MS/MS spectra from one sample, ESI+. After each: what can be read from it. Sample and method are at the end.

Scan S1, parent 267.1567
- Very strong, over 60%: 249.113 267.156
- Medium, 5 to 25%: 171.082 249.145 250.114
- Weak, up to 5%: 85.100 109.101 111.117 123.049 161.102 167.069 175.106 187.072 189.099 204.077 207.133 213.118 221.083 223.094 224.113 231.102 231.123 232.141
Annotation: Composition C13H24NaO4+; not identified further. It comes off at 2.6 min.

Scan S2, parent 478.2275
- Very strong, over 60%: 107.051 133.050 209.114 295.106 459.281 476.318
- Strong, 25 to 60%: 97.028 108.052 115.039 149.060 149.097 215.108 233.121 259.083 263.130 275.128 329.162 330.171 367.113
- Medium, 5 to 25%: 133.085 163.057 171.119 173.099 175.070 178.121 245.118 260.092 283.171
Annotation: Composition C21H36NO11+; not identified further. It comes off at 2.6 min.
Peaks: 97.028: C5H5O2+ | 115.039: C5H7O3+ | 133.050: C5H9O4+ | 133.085: C6H13O3+ | 149.060: C9H9O2+ | 149.097: C10H13O+ | 215.108: C14H15O2+ | 245.118: C15H17O3+ | 259.083: C11H15O7+ | 260.092: C14H14NO4+ | 283.171: C19H23O2+ | 329.162: C16H25O7+ | 330.171: C19H24NO4+

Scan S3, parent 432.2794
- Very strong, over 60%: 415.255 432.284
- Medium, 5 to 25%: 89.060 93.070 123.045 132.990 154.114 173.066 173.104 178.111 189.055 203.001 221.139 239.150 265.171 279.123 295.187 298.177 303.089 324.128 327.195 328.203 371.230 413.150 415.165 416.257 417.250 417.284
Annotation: Best ion formula, uncertain: C18H42NO10+. Another ion of the same compound would help confirm this. It comes off at 2.6 min.
Peaks: 89.060: C4H9O2+ | 93.070: C7H9+ | 123.045: C7H7O2+ | 189.055: C11H9O3+ | 221.139: C10H21O5+ | 239.150: C10H23O6+ | 371.230: C16H35O9+ (C2H7NO lost) | 415.255: C18H39O10+ (NH3 lost) | 432.284: C18H42NO10+ precursor

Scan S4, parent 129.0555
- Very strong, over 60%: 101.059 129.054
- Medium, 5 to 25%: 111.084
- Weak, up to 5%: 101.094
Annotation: Best ion formula, uncertain: C6H9O3+. A better scan would help confirm this. It comes off at 2.8 min.
Ranked candidates for C6H8O3 [M+H]+: Furaneol, CC1=C(O)C(=O)C(C)O1: 27% | 5-hydroxy-3,4-dimethyl-3H-furan-2-one, CC1=C(O)OC(=O)C1C: 3% | none of these: 70%
Peaks: 101.059: C5H9O2+ (CO lost) | 129.054: C6H9O3+ precursor

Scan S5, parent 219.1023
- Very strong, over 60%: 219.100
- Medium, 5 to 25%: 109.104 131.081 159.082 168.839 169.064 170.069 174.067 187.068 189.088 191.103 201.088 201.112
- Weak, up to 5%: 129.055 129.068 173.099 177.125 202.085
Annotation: Composition C13H15O3+; not identified further. A better scan would help confirm this. It comes off at 2.7 min.

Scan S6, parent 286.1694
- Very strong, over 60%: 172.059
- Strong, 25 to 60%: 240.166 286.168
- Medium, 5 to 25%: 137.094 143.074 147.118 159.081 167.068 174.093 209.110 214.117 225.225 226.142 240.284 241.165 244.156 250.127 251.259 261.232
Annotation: Mass differences fit CH2O2 to 240.166. Small ions: 147.118 C11H15+. It comes off at 2.5 min.

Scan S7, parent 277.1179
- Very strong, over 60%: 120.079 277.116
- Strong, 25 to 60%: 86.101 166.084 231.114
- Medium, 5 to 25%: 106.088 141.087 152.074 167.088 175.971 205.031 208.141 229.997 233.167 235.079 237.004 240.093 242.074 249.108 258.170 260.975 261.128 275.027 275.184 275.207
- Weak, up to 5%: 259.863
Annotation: Mass differences fit CH2O2 to 231.114. Small ions: 106.088 C4H12NO2+. It comes off at 2.6 min.

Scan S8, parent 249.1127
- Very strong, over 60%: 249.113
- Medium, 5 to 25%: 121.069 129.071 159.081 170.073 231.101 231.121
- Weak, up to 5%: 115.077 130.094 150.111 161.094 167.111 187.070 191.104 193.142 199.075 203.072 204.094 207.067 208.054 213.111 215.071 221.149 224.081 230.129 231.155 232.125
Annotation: Best ion formula, uncertain: C14H17O4+. It comes off at 2.6 min.

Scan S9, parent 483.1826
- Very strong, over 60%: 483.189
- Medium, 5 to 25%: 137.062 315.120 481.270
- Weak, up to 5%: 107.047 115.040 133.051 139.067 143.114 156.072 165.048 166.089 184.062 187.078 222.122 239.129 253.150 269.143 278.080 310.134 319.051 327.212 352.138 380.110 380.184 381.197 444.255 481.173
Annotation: Composition C21H32NaO11+; not identified further. Another ion of the same compound would help confirm this. It comes off at 2.5 min.

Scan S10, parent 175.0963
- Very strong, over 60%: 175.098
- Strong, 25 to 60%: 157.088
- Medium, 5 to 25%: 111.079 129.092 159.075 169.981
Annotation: Composition C8H15O4+; not identified further. A better scan would help confirm this. It comes off at 2.6 min.

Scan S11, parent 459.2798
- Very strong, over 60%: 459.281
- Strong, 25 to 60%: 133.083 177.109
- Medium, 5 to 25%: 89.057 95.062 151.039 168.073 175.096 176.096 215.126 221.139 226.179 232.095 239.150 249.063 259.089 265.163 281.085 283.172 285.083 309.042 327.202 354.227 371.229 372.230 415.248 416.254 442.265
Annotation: Composition C20H43O11+; not identified further. Much of the strong signal is not assigned to this ion. It comes off at 2.7 min.

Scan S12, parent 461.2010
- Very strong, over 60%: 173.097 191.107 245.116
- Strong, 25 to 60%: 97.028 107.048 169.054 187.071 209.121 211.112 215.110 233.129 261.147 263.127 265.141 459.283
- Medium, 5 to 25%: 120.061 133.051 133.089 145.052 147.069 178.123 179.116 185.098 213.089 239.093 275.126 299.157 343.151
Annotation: Composition C21H33O11+; not identified further. A better scan would help confirm this. Much of the strong signal is not assigned to this ion. It comes off at 2.5 min.

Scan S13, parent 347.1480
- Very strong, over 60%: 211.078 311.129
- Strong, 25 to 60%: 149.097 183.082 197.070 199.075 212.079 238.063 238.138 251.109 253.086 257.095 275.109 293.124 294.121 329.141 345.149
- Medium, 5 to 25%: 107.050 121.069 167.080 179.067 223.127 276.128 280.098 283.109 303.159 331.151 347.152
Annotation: Ion C19H23O6+, likely [M+H]+ of C19H22O6; structure open. It comes off at 2.5 min.
Ranked candidates for C19H22O6 [M+H]+: Oc1ccc2cc1-c1cc(ccc1O)CC(O)C(O)CC(O)C(O)C2: 7% | Oc1ccc2cc1-c1cc(ccc1O)CC(O)C(O)C(O)CC(O)C2: 4% | none of these: 89%
Peaks: 107.050: C7H7O+ | 149.097: C10H13O+ | 183.082: C13H11O+ | 199.075: C13H11O2+ | 211.078: C14H11O2+ | 251.109: C17H15O2+ (C2H8O4 lost) | 253.086: C16H13O3+ (C3H10O3 lost) | 257.095: C19H13O+ (H10O5 lost) | 275.109: C19H15O2+ (H8O4 lost) | 303.159: C18H23O4+ (CO2 lost) | 311.129: C19H19O4+ (2 H2O lost) | 329.141: C19H21O5+ (H2O lost)

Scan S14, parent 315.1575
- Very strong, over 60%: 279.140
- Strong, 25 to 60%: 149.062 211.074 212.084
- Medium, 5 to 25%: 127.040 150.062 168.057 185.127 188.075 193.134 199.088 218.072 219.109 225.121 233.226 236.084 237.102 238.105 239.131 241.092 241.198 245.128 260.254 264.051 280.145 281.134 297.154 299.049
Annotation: Best ion formula, uncertain: C19H23O4+. It comes off at 2.7 min.

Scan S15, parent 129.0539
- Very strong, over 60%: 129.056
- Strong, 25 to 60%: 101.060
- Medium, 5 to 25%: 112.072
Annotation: Ion C6H9O3+, likely [M+H]+ of C6H8O3; structure open. It comes off at 2.7 min.
Ranked candidates for C6H8O3 [M+H]+: Furaneol, CC1=C(O)C(=O)C(C)O1: 14% | 5-hydroxy-3,4-dimethyl-3H-furan-2-one, CC1=C(O)OC(=O)C1C: 3% | 3-ethenyl-1,4-dioxan-2-one, C=CC1OCCOC1=O: 3% | none of these: 80%
Peaks: 101.060: C5H9O2+ (CO lost) | 129.056: C6H9O3+ precursor

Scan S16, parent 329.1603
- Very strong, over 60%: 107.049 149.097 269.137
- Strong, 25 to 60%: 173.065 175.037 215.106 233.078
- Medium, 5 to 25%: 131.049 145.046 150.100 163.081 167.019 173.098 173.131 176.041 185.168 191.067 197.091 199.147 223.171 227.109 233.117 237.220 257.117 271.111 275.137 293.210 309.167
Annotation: Best ion formula, uncertain: C16H25O7+. A better scan would help confirm this. It comes off at 2.6 min.

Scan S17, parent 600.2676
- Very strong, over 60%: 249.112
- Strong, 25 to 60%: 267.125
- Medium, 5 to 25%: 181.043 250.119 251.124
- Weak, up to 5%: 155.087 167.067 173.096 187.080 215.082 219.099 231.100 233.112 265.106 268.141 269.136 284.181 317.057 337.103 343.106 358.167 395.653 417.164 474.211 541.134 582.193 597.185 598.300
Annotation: [M+NH4]+ of C28H38O13; a weak lead is Lyoniresinol 9'-glucoside, COc1cc(C2c3c(cc(OC)c(O)c3OC)CC(CO)C2COC2OC(CO)C(O)C(O)C2O)cc(OC)c1O or something close to it. Likely class: Lignan glycosides. It comes off at 2.7 min.
Ranked candidates for C28H38O13 [M+NH4]+: Lyoniresinol 9'-glucoside, COc1cc(C2c3c(cc(OC)c(O)c3OC)CC(CO)C2COC2OC(CO)C(O)C(O)C2O)cc(OC)c1O: 54% | Lyoniresinol 9-glucoside, COc1cc(C2c3c(cc(OC)c(O)c3OC)CC(COC3OC(CO)C(O)C(O)C3O)C2CO)cc(OC)c1O: 17% | none of these: 29%
Peaks: 231.100: C14H15O3+ | 249.112: C14H17O4+ | 265.106: C14H17O5+ | 267.125: C14H19O5+ | 358.167: C20H24NO5+

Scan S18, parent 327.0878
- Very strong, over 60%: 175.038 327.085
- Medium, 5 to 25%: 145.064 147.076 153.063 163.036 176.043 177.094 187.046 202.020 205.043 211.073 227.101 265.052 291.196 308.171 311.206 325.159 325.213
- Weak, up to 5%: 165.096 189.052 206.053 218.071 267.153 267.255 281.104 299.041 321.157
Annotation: Best ion formula, uncertain: C18H15O6+. A better scan would help confirm this. It comes off at 2.7 min.
Peaks: 175.038: C10H7O3+ | 265.052: C16H9O4+ (C2H6O2 lost) | 327.085: C18H15O6+ precursor

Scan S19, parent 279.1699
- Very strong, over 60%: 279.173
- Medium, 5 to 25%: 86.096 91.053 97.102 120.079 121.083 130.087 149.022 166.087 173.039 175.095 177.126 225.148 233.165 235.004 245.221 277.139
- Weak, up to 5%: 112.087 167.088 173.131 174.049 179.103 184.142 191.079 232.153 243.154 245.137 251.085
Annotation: Ion C15H23N2O3+, likely [M+H]+ of C15H22N2O3; structure open. It comes off at 2.5 min.

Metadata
Sample origin: Homo sapiens
MS platform: maXis
Preparation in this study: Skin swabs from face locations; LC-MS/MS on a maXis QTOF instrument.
Sample: time: day 1, 8 hours after first use; treatment: Colgate facial cleanser; material: facial skin swab
Project: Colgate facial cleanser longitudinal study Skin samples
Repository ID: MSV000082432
